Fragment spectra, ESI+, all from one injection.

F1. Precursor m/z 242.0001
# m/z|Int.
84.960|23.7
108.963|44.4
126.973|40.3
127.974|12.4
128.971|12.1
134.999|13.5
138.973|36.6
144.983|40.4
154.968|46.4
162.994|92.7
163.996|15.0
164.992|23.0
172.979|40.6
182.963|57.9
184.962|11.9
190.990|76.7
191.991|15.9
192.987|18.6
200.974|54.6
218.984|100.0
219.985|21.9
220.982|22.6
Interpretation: Reads as inorganic or metal-containing ion. It comes off at 13 s.

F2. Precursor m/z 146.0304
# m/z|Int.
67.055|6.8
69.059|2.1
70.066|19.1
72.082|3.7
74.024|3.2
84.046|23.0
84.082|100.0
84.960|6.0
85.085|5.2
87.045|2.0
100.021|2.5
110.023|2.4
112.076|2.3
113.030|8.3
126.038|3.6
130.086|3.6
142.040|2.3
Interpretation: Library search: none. No formula scored well. It comes off at 13 s.

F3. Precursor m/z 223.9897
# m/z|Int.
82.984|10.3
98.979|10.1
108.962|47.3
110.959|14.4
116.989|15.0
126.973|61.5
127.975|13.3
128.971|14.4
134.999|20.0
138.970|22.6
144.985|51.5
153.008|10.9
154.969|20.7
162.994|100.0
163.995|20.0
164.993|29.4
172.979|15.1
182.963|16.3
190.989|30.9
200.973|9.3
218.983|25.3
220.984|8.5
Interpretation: Reads as inorganic or metal-containing ion. It comes off at 13 s.

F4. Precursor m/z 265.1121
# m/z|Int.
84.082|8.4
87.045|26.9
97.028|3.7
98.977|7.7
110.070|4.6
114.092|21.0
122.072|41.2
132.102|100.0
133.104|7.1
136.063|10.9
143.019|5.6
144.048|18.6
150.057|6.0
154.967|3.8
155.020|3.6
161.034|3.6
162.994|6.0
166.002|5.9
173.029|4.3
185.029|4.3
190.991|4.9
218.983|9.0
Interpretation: [M]+ of C12H17N4OS, probably Thiamine, Cc1ncc(C[n+]2csc(CCO)c2C)c(N)n1. A better scan would help confirm this. It comes off at 15 s.
Assigned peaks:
144.048: C6H10NOS+ (loss of C6H7N3)
122.072: C6H8N3+ (loss of C6H9NOS)
114.092: C6H12NO+ (loss of C6H5N3S)
84.082: C5H10N+ (loss of C7H7N3OS)
Ranked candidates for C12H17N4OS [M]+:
Thiamine, Cc1ncc(C[n+]2csc(CCO)c2C)c(N)n1: 89%
other: 11%

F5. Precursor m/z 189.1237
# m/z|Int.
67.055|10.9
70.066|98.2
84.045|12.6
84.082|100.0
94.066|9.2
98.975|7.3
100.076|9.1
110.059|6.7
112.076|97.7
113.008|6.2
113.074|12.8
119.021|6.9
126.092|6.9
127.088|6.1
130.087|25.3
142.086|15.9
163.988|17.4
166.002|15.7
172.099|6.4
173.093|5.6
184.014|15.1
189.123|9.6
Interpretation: C8H17N2O3+; most likely C8H16N2O3 as [M+H]+. No structure assigned. It comes off at 16 s.
Assigned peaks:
189.123: C8H17N2O3+ precursor
173.093: C7H13N2O3+ (loss of CH4)
172.099: C8H14NO3+ (loss of NH3)
142.086: C7H12NO2+ (loss of CH5NO)
130.087: C6H12NO2+ (loss of C2H5NO)
127.088: C6H11N2O+ (loss of C2H6O2)
126.092: C7H12NO+ (loss of CH5NO2)
112.076: C6H10NO+ (loss of C2H7NO2)
110.059: C6H8NO+ (loss of C2H9NO2)
100.076: C5H10NO+ (loss of C3H7NO2)
94.066: C6H8N+ (loss of C2H9NO3)
84.082: C5H10N+ (loss of C3H7NO3)
84.045: C4H6NO+ (loss of C4H11NO2)
70.066: C4H8N+ (loss of C4H9NO3)
67.055: C5H7+ (loss of C3H10N2O3)
Ranked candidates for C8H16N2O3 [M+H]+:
N-alpha-acetyllysine, CC(=O)NC(CCCCN)C(=O)O: 20%
CC(=O)NCCCC(N)CC(=O)O: 7%
other: 73%

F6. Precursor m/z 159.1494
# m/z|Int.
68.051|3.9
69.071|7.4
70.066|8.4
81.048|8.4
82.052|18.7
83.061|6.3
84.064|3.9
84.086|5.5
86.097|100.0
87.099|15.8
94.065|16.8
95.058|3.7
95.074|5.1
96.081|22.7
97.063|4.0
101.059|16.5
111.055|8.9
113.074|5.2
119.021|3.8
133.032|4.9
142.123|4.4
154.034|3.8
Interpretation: C8H19N2O+; most likely C8H18N2O as [M+H]+. No structure assigned. It comes off at 16 s.
Assigned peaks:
142.123: C8H16NO+ (loss of NH3)
96.081: C6H10N+ (loss of C2H9NO)
86.097: C5H12N+ (loss of C3H7NO)
83.061: C4H7N2+ (loss of C4H12O)
70.066: C4H8N+ (loss of C4H11NO)
69.071: C5H9+ (loss of C3H10N2O)

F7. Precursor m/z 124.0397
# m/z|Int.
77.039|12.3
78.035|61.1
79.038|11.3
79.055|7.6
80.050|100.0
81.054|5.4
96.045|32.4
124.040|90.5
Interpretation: [M+H]+ of C6H5NO2, probably nicotinic acid, O=C(O)c1cccnc1. It comes off at 19 s.
Assigned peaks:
124.040: C6H6NO2+ precursor
96.045: C5H6NO+ (loss of CO)
80.050: C5H6N+ (loss of CO2)
78.035: C5H4N+ (loss of CH2O2)
Ranked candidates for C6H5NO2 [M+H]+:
nicotinic acid, O=C(O)c1cccnc1: 89%
other: 11%

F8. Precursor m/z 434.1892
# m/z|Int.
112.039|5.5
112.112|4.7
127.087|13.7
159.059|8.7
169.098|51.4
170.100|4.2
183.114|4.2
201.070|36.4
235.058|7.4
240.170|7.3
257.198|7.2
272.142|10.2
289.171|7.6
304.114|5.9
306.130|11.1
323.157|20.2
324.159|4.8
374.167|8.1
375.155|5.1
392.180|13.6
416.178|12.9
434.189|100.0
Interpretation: C17H32N5O4S2+; most likely C17H31N5O4S2 as [M+H]+. No structure assigned. It comes off at 24 s.
Assigned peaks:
434.189: C17H32N5O4S2+ precursor
416.178: C17H30N5O3S2+ (loss of H2O)
392.180: C15H30N5O3S2+ (loss of C2H2O)
375.155: C15H27N4O3S2+ (loss of C2H5NO)
374.167: C15H28N5O2S2+ (loss of C2H4O2)
289.171: C12H25N4O2S+ (loss of C5H7NO2S)
257.198: C12H25N4O2+ (loss of C5H7NO2S2)
240.170: C12H22N3O2+ (loss of C5H10N2O2S2)
183.114: C9H15N2O2+
169.098: C8H13N2O2+
159.059: C6H11N2OS+
127.087: C6H11N2O+
112.112: C7H14N+
112.039: C5H6NO2+

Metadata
Organism: Homo sapiens
Instrument: maXis
Preparation in this study: Dry fecal swabs extracted with 90% ethanol, resuspended in 50% methanol; internal standards sulfonamides; C18 reverse-phase UHPLC, Bruker maXis Impact HD, positive ESI.
Material: feces (swab extract)
Extract: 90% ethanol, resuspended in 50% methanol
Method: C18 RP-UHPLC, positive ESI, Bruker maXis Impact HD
Study: feeding study
Tags: human, fecal, swab wash test
